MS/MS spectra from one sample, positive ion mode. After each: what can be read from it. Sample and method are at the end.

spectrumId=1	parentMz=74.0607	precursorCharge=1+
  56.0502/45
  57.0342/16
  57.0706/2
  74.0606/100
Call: Best ion formula, uncertain: C3H8NO+. Estimated probability 0.89. Observed at 0.6 min.
Possible structures for C3H7NO [M+H]+ (probability): 2-aminoprop-2-en-1-ol, C=C(N)CO 15%; N-Methylacetamide, CNC(C)=O 11%; Propanamide, CCC(N)=O 9%; 3-aminoprop-2-en-1-ol, NC=CCO 8%; Aminoacetone, CC(=O)CN 7%; something else 50%
Fragment ions: 56.0502 = C3H6N+ (loss of H2O); 57.0342 = C3H5O+ (loss of NH3); 74.0606 = precursor

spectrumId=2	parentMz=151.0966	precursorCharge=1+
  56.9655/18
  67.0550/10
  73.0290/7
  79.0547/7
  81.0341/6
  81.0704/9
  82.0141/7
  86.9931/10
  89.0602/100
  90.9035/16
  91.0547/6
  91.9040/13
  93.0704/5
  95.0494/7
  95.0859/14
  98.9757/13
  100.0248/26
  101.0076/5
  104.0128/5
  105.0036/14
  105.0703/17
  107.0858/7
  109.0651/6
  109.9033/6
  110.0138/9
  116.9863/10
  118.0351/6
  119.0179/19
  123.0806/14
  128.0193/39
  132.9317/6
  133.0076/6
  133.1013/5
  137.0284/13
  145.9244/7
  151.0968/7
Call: Likely Triethylene glycol, OCCOCCOCCO (C6H14O4, [M+H]+). Some main peaks are unassigned, so the spectrum may be mixed. Observed at 0.6 min.

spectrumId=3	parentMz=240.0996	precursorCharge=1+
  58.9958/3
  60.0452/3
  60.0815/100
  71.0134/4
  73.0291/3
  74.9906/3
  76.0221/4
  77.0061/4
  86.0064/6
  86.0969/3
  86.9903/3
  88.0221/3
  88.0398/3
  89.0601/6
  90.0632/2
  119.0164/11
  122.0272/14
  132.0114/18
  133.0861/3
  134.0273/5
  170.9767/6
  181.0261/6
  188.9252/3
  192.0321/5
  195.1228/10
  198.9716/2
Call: Best ion formula, uncertain: C8H19NO5P+. This ion alone may not settle the call. Estimated probability 0.86. Observed at 0.6 min.
Fragment ions: 60.0815 = C3H10N+; 71.0134 = C3H3O2+; 89.0601 = C4H9O2+; 181.0261 = C5H10O5P+ (loss of C3H9N)

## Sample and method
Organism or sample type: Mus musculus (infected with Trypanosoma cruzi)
Acquired on: Q Exactive
Preparation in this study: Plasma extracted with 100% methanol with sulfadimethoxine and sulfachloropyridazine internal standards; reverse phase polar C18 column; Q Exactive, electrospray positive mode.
Sample: health: acute Chagas disease; latitude and longitude as deposited: 35.19 N, 97.44 W; material: blood plasma; extract: methanol (100%); treatment: vehicle; method: polar C18, positive mode, Q Exactive
Title: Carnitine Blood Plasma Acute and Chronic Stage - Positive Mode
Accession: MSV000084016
